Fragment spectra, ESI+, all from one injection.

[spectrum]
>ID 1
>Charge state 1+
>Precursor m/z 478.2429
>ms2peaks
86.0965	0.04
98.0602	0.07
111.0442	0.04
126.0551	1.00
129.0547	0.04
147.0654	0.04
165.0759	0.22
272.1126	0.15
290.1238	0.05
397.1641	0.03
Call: Best ion formula, uncertain: C26H32N5O4+. Another ion of the same compound would help confirm this. Estimated probability 0.64. Retention time: 1.9 min.
Assigned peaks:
98.0602 = C5H8NO+
111.0442 = C6H7O2+
126.0551 = C6H8NO2+
129.0547 = C6H9O3+
147.0654 = C6H11O4+
290.1238 = C13H16N5O3+ loss of C13H16O

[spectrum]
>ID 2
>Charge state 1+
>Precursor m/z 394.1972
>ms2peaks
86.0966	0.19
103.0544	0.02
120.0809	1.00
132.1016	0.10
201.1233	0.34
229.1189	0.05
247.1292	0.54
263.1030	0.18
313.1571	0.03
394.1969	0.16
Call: Ion C19H28N3O6+, likely [M+H]+ of C19H27N3O6; structure open. Class: Polypeptides. Estimated probability 0.96. Retention time: 2.3 min.
Assigned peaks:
86.0966 = C5H12N+
120.0809 = C8H10N+
132.1016 = C6H14NO2+
201.1233 = C9H17N2O3+ loss of C10H11NO3
229.1189 = C10H17N2O4+ loss of C9H11NO2
247.1292 = C10H19N2O5+ loss of C9H9NO
263.1030 = C13H15N2O4+ loss of C6H13NO2
394.1969 = precursor
Structure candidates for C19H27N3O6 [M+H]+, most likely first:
Phe-Asp-Ile, CCC(C)C(NC(=O)C(CC(=O)O)NC(=O)C(N)Cc1ccccc1)C(=O)O 0.19
Phe-Asp-Leu, CC(C)CC(NC(=O)C(CC(=O)O)NC(=O)C(N)Cc1ccccc1)C(=O)O 0.13
something else 0.68

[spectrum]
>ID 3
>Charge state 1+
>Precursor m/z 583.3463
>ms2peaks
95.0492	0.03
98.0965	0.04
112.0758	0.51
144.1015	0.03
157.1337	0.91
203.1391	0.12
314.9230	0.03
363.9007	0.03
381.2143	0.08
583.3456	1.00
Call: By mass alone: 157.1337 C8H17N2O+, 112.0758 C6H10NO+. Candidate ion formulas, none certain: C27H47N6O8+ (score 0.08, explains 82%). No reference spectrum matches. Retention time: 1.4 min.

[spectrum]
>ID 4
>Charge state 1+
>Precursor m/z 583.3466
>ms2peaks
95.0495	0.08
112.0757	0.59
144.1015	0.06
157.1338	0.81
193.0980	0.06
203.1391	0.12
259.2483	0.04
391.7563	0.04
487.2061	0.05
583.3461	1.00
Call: By mass alone: 157.1338 C8H17N2O+, 95.0495 C6H7O+. Formula: undetermined. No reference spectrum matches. Retention time: 1.6 min.

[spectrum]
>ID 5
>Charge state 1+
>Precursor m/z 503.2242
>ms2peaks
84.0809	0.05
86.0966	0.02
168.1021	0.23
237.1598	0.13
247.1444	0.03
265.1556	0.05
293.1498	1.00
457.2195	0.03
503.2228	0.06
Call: Candidate ion formulas, none certain: C22H35N2O11+ (score 0.73, explains 100%). Top candidate: [M+H]+ of C22H34N2O11. If C22H35N2O11+: assigned ions: 293.1498 C15H21N2O4+, 265.1556 C14H21N2O3+, 237.1598 C13H21N2O2+, 168.1021 C9H14NO2+, 84.0809 C5H10N+. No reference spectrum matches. Retention time: 2.3 min.

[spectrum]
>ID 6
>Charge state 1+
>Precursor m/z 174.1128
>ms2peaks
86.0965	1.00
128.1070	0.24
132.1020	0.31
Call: [M+H]+ of C8H15NO3; a weak lead is N-acetyl-l-leucine, CC(=O)NC(CC(C)C)C(=O)O or something close to it. Class: Carboxylic acids and derivatives. Estimated probability 0.63. Retention time: 2.0 min.
Assigned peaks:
86.0965 = C5H12N+ loss of C3H4O3
128.1070 = C7H14NO+ loss of CH2O2
132.1020 = C6H14NO2+ loss of C2H2O
Structure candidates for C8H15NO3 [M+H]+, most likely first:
N-acetyl-l-leucine, CC(=O)NC(CC(C)C)C(=O)O 0.63
N-Acetyl-allo-isoleucine, CCC(C)C(NC(C)=O)C(=O)O 0.06
N-acetyl-d-norleucine, CCCCC(NC(C)=O)C(=O)O 0.06
something else 0.25

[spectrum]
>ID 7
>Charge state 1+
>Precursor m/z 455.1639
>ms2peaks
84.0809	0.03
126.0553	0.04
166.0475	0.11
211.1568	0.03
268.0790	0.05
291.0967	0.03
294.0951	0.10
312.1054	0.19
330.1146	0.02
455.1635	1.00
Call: Best ion formula, uncertain: C18H28N2NaO10+. Estimated probability 0.66. Retention time: 1.6 min.
Assigned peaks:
84.0809 = C5H10N+
126.0553 = C6H8NO2+
166.0475 = C6H9NNaO3+
268.0790 = C10H15NNaO6+ loss of C8H13NO4
291.0967 = C12H16N2NaO5+ loss of C6H12O5
294.0951 = C12H17NNaO6+ loss of C6H11NO4
312.1054 = C12H19NNaO7+ loss of C6H9NO3
330.1146 = C12H21NNaO8+ loss of C6H7NO2
455.1635 = precursor
Structure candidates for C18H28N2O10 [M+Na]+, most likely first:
O=C(CN1CCCC1=O)OCC(O)C(O)C(O)C(O)COC(=O)CN1CCCC1=O (in silico) 0.13
something else 0.87

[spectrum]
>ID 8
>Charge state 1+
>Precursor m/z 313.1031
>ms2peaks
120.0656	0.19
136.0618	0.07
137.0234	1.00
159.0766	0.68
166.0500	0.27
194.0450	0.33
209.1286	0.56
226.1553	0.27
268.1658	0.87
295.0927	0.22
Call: [M+H]+ of C13H16N2O7; a weak lead is CC(O)C(NC(=O)CNC(=O)c1cccc(O)c1O)C(=O)O or something close to it. Class: Carboxylic acids and derivatives. Estimated probability 0.55. Retention time: 1.4 min.
Assigned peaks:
120.0656 = C4H10NO3+ loss of C9H7NO4
137.0234 = C7H5O3+ loss of C6H12N2O4
159.0766 = C6H11N2O3+ loss of C7H6O4
166.0500 = C8H8NO3+ loss of C5H9NO4
194.0450 = C9H8NO4+ loss of C4H9NO3
295.0927 = C13H15N2O6+ loss of H2O
Structure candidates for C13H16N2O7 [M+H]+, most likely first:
CC(O)C(NC(=O)CNC(=O)c1cccc(O)c1O)C(=O)O 0.55
something else 0.45

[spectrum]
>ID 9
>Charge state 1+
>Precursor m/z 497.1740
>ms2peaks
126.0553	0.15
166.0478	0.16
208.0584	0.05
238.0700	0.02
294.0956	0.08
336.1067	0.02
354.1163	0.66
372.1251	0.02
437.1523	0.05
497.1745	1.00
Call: Ion C20H30N2NaO11+, likely [M+Na]+ of C20H30N2O11; structure open. Estimated probability 0.82. Retention time: 2.3 min.
Assigned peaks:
126.0553 = C6H8NO2+
166.0478 = C6H9NNaO3+
208.0584 = C8H11NNaO4+
294.0956 = C12H17NNaO6+
354.1163 = C14H21NNaO8+ loss of C6H9NO3
437.1523 = C18H26N2NaO9+ loss of C2H4O2
497.1745 = precursor

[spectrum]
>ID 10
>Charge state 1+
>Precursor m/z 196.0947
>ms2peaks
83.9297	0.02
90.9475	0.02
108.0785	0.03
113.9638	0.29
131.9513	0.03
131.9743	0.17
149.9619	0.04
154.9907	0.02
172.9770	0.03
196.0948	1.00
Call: Ion formula C8H15NNaO3+; adduct and structure open. Another ion of the same compound would help confirm this. Retention time: 1.9 min.

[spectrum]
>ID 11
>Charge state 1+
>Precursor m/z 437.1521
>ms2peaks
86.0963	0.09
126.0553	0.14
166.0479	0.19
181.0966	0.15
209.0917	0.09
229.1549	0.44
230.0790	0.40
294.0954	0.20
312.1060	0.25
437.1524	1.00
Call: By mass alone: 126.0553 C6H8NO2+, 86.0963 C5H12N+. Candidate ion formulas, none certain: C15H25N4O11+ (score 0.20, explains 91%); C18H26N2NaO9+ (score 0.09, explains 91%). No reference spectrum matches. Retention time: 2.3 min.

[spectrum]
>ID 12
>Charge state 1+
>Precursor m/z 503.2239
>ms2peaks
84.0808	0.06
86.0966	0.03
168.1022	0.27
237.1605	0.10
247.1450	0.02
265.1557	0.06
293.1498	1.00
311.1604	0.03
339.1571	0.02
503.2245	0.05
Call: Candidate ion formulas, none certain: C22H35N2O11+ (score 0.75, explains 93%); C23H39N2O6S2+ (score 0.17, explains 97%). Top candidate: [M+H]+ of C22H34N2O11. If C22H35N2O11+: fragments: 293.1498 C15H21N2O4+, 265.1557 C14H21N2O3+, 237.1605 C13H21N2O2+, 168.1022 C9H14NO2+, 84.0808 C5H10N+. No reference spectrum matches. Retention time: 2.2 min.

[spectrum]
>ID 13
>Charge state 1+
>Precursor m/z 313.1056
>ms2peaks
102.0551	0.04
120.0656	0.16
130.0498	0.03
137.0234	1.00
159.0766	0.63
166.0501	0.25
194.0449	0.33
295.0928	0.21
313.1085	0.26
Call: [M+H]+ of C13H16N2O7; a weak lead is CC(O)C(NC(=O)CNC(=O)c1cccc(O)c1O)C(=O)O or something close to it. Class: Carboxylic acids and derivatives. Estimated probability 0.60. Retention time: 1.5 min.
Assigned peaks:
120.0656 = C4H10NO3+ loss of C9H7NO4
137.0234 = C7H5O3+ loss of C6H12N2O4
159.0766 = C6H11N2O3+ loss of C7H6O4
166.0501 = C8H8NO3+ loss of C5H9NO4
194.0449 = C9H8NO4+ loss of C4H9NO3
295.0928 = C13H15N2O6+ loss of H2O
Structure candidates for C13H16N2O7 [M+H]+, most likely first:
CC(O)C(NC(=O)CNC(=O)c1cccc(O)c1O)C(=O)O 0.60
something else 0.40

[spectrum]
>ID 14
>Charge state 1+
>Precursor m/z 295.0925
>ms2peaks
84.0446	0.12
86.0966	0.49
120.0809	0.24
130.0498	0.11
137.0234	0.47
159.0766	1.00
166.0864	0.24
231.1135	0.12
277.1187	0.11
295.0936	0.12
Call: Best ion formula, uncertain: C13H15N2O6+. A better scan would help confirm this. Estimated probability 0.81. Retention time: 1.4 min.
Assigned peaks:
84.0446 = C4H6NO+
120.0809 = C8H10N+ loss of C5H5NO6
130.0498 = C5H8NO3+ loss of C8H7NO3
137.0234 = C7H5O3+ loss of C6H10N2O3
159.0766 = C6H11N2O3+ loss of C7H4O3
166.0864 = C9H12NO2+ loss of C4H3NO4
295.0936 = precursor

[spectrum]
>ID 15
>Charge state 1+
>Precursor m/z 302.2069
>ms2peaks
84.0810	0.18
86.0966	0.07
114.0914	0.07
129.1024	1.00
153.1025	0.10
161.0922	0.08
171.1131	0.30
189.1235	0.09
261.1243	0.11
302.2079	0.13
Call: Ion C14H28N3O4+, likely [M+H]+ of C14H27N3O4; structure open. Class: Carboxylic acids and derivatives. Estimated probability 0.98. Retention time: 1.5 min.
Assigned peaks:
84.0810 = C5H10N+
86.0966 = C5H12N+
114.0914 = C6H12NO+ loss of C8H16N2O3
129.1024 = C6H13N2O+ loss of C8H15NO3
153.1025 = C8H13N2O+ loss of C6H15NO3
161.0922 = C6H13N2O3+ loss of C8H15NO
171.1131 = C8H15N2O2+ loss of C6H13NO2
189.1235 = C8H17N2O3+ loss of C6H11NO
302.2079 = precursor
Structure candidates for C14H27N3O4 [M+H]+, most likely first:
CC(=O)NC(CCCCN)C(=O)NC(CC(C)C)C(=O)O (in silico) 0.08
CCC(C)C(NC(=O)C(CCCCN)NC(C)=O)C(=O)O (in silico) 0.03
something else 0.89

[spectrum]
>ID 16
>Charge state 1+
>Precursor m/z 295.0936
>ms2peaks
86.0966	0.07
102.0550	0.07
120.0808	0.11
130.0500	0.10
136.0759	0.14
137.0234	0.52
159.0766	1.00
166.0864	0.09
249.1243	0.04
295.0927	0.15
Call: Ion C13H15N2O6+, likely [M+H]+ of C13H14N2O6; structure open. Estimated probability 0.77. Retention time: 1.5 min.
Assigned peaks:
102.0550 = C4H8NO2+ loss of C9H7NO4
120.0808 = C8H10N+ loss of C5H5NO6
130.0500 = C5H8NO3+ loss of C8H7NO3
136.0759 = C8H10NO+ loss of C5H5NO5
137.0234 = C7H5O3+ loss of C6H10N2O3
159.0766 = C6H11N2O3+ loss of C7H4O3
166.0864 = C9H12NO2+ loss of C4H3NO4
295.0927 = precursor

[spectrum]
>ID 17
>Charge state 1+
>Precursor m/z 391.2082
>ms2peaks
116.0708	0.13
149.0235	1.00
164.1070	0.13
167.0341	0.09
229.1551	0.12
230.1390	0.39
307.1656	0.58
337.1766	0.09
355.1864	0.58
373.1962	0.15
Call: Best ion formula, uncertain: C17H31N2O8+. Estimated probability 0.68. Retention time: 1.5 min.
Assigned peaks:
116.0708 = C5H10NO2+
149.0235 = C8H5O3+
164.1070 = C10H14NO+
167.0341 = C8H7O4+
229.1551 = C11H21N2O3+ loss of C6H10O5
230.1390 = C11H20NO4+ loss of C6H11NO4
307.1656 = C16H23N2O4+ loss of CH8O4
337.1766 = C17H25N2O5+ loss of 3 H2O
355.1864 = C17H27N2O6+ loss of 2 H2O
373.1962 = C17H29N2O7+ loss of H2O

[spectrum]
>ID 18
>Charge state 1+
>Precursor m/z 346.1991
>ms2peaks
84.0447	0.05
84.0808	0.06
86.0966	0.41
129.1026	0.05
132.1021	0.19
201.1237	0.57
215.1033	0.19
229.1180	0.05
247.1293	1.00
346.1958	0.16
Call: Best ion formula, uncertain: C15H28N3O6+. Estimated probability 0.79. Retention time: 1.7 min.
Assigned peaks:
84.0447 = C4H6NO+
84.0808 = C5H10N+
86.0966 = C5H12N+
129.1026 = C6H13N2O+
132.1021 = C6H14NO2+
201.1237 = C9H17N2O3+ loss of C6H11NO3
215.1033 = C9H15N2O4+ loss of C6H13NO2
229.1180 = C10H17N2O4+ loss of C5H11NO2
247.1293 = C10H19N2O5+ loss of C5H9NO
346.1958 = precursor
Structure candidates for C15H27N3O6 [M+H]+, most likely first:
Leu-Asp-Val, CC(C)CC(N)C(=O)NC(CC(=O)O)C(=O)NC(C(=O)O)C(C)C 0.04
Ile-Asp-Val, CCC(C)C(N)C(=O)NC(CC(=O)O)C(=O)NC(C(=O)O)C(C)C 0.04
Val-Asp-Ile, CCC(C)C(NC(=O)C(CC(=O)O)NC(=O)C(N)C(C)C)C(=O)O 0.04
Val-Asp-Leu, CC(C)CC(NC(=O)C(CC(=O)O)NC(=O)C(N)C(C)C)C(=O)O 0.03
something else 0.85

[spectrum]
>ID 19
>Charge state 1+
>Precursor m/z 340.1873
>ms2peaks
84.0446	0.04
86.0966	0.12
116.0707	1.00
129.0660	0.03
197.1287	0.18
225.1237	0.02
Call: [M+H]+ of C16H25N3O5; a weak lead is CCC(C)C(NC(=O)C1CCC(=O)N1)C(=O)N1CCCC1C(=O)O or something close to it. Estimated probability 0.60. Retention time: 2.3 min.
Assigned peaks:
84.0446 = C4H6NO+
86.0966 = C5H12N+
116.0707 = C5H10NO2+
197.1287 = C10H17N2O2+ loss of C6H9NO3
Structure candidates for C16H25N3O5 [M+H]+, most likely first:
CCC(C)C(NC(=O)C1CCC(=O)N1)C(=O)N1CCCC1C(=O)O 0.60
CC(C)CC(NC(=O)C1CCC(=O)N1)C(=O)N1CCCC1C(=O)O 0.11
something else 0.29

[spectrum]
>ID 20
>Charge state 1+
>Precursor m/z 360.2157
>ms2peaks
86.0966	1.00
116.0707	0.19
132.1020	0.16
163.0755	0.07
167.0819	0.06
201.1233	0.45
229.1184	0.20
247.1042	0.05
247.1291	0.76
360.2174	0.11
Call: Ion C16H30N3O6+, likely [M+H]+ of C16H29N3O6; structure open. Estimated probability 0.71. Retention time: 2.0 min.
Assigned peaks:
86.0966 = C5H12N+
116.0707 = C5H10NO2+
132.1020 = C6H14NO2+
163.0755 = C10H11O2+ loss of C6H19N3O4
167.0819 = C8H11N2O2+ loss of C8H19NO4
201.1233 = C9H17N2O3+ loss of C7H13NO3
229.1184 = C10H17N2O4+ loss of C6H13NO2
247.1291 = C10H19N2O5+ loss of C6H11NO
360.2174 = precursor
Structure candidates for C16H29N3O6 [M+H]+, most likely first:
Leu-Asp-Leu, CC(C)CC(N)C(=O)NC(CC(=O)O)C(=O)NC(CC(C)C)C(=O)O 0.05
Leu-Asp-Ile, CCC(C)C(NC(=O)C(CC(=O)O)NC(=O)C(N)CC(C)C)C(=O)O 0.04
Ile-Asp-Leu, CCC(C)C(N)C(=O)NC(CC(=O)O)C(=O)NC(CC(C)C)C(=O)O 0.03
something else 0.88

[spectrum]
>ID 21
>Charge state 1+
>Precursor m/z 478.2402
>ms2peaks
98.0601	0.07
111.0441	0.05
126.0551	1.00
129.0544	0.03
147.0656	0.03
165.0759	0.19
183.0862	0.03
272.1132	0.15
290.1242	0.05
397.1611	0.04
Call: By mass alone: 126.0551 C6H8NO2+, 98.0601 C5H8NO+. Candidate ion formulas, none certain: C20H36N3O10+ (score 0.38, explains 89%). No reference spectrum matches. Retention time: 1.8 min.

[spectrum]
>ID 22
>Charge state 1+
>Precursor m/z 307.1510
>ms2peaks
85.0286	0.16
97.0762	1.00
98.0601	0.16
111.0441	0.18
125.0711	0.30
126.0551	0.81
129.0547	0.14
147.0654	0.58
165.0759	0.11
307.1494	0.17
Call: By mass alone: 126.0551 C6H8NO2+, 125.0711 C6H9N2O+, 97.0762 C5H9N2+, 85.0286 C4H5O2+. Candidate ion formulas, none certain: C12H23N2O7+ (score 0.35, explains 100%). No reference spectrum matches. Retention time: 1.6 min.

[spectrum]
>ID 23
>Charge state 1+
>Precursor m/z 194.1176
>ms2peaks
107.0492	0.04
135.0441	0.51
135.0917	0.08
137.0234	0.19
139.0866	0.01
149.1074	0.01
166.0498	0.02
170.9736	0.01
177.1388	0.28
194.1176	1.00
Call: Ion formula C11H16NO2+; adduct and structure open. A better scan would help confirm this. Retention time: 1.5 min.

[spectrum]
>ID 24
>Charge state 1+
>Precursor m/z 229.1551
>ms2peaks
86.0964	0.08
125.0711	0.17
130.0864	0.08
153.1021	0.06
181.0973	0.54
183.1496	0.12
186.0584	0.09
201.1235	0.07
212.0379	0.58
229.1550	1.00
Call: Ion C11H21N2O3+, likely [M+H]+ of C11H20N2O3; structure open. Estimated probability 0.82. Retention time: 1.7 min.
Assigned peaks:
86.0964 = C5H12N+ loss of C6H9NO3
125.0711 = C6H9N2O+ loss of C5H12O2
130.0864 = C6H12NO2+ loss of C5H9NO
153.1021 = C8H13N2O+ loss of C3H8O2
181.0973 = C9H13N2O2+ loss of C2H8O
183.1496 = C10H19N2O+ loss of CH2O2
201.1235 = C9H17N2O3+ loss of C2H4
229.1550 = precursor

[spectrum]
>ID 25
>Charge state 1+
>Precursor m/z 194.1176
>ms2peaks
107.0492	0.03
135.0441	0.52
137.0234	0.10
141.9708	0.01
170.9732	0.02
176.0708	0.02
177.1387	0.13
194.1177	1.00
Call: Ion formula C11H16NO2+; adduct and structure open. A better scan would help confirm this. Estimated probability 0.96. Retention time: 1.4 min.
Assigned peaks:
107.0492 = C7H7O+ loss of C4H9NO
135.0441 = C8H7O2+ loss of C3H9N
194.1177 = precursor

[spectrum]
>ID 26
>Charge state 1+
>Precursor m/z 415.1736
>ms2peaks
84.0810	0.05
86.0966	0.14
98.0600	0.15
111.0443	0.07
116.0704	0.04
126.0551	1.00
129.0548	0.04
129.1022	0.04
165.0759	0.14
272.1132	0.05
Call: Best ion formula, uncertain: C18H27N2O9+. Another ion of the same compound would help confirm this. Estimated probability 0.59. Retention time: 1.7 min.
Assigned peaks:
84.0810 = C5H10N+
86.0966 = C5H12N+
98.0600 = C5H8NO+
111.0443 = C6H7O2+
116.0704 = C5H10NO2+
126.0551 = C6H8NO2+
129.0548 = C6H9O3+
165.0759 = C6H13O5+
272.1132 = C12H18NO6+ loss of C6H9NO3

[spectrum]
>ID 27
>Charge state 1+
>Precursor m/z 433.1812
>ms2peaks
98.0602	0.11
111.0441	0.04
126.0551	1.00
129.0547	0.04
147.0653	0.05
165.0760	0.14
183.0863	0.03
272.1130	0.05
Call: Best ion formula, uncertain: C18H29N2O10+. Estimated probability 0.75. Retention time: 1.7 min.
Assigned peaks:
98.0602 = C5H8NO+
111.0441 = C6H7O2+
126.0551 = C6H8NO2+
129.0547 = C6H9O3+
147.0653 = C6H11O4+
165.0760 = C6H13O5+
272.1130 = C12H18NO6+ loss of C6H11NO4

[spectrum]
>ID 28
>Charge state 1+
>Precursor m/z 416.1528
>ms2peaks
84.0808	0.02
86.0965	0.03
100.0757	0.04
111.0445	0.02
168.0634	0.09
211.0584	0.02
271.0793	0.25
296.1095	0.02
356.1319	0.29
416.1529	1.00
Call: Neutral losses: C2H4O2 to 356.1319. By mass alone: 111.0445 C6H7O2+, 86.0965 C5H12N+, 84.0808 C5H10N+. Candidate ion formulas, none certain: C16H27NNaO10+ (score 0.45, explains 85%). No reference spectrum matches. Retention time: 2.2 min.

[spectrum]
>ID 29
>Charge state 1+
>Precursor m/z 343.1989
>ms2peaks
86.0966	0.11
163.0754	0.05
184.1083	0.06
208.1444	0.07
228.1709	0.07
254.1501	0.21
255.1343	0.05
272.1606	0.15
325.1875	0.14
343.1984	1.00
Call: Neutral losses: H2O to 325.1875. Candidate ion formulas, none certain: C15H27N4O5+ (score 0.65, explains 100%). Top candidate: [M+H]+ of C15H26N4O5. If C15H27N4O5+: peaks explained: 325.1875 C15H25N4O4+, 272.1606 C12H22N3O4+, 255.1343 C12H19N2O4+, 254.1501 C12H20N3O3+, 228.1709 C11H22N3O2+, 208.1444 C11H18N3O+, 184.1083 C8H14N3O2+, 163.0754 C10H11O2+, 86.0966 C5H12N+. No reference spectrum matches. Retention time: 1.9 min.

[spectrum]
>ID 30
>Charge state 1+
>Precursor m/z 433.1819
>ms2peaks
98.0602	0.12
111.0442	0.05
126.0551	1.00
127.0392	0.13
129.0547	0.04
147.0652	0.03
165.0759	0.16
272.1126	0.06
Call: Best ion formula, uncertain: C18H29N2O10+. Estimated probability 0.75. Retention time: 1.8 min.
Assigned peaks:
98.0602 = C5H8NO+
111.0442 = C6H7O2+
126.0551 = C6H8NO2+
127.0392 = C6H7O3+
165.0759 = C6H13O5+
272.1126 = C12H18NO6+ loss of C6H11NO4

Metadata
Species: Bacillus subtilis
MS platform: Q Exactive
Data set: Bacillus-Fungus interaction IV
Accession: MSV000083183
